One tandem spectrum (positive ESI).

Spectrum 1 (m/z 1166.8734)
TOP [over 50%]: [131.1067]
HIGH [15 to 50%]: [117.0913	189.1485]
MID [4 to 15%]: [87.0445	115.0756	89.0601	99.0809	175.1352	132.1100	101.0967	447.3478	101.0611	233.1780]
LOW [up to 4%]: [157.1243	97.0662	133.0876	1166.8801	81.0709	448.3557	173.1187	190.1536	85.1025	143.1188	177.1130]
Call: Small ions: 131.1067 C7H15O2+, 117.0913 C6H13O2+, 115.0756 C6H11O2+, 101.0967 C6H13O+, 99.0809 C6H11O+, 89.0601 C4H9O2+, 87.0445 C4H7O2+. Eluted at 378 s.

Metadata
Listed for the study as a whole: Homo sapiens, environmental samples
Mass spectrometer: Orbitrap (Q-Exactive)
Preparation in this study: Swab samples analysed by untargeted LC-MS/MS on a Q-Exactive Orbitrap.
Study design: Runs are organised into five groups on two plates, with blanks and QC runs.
Material: swab
MassIVE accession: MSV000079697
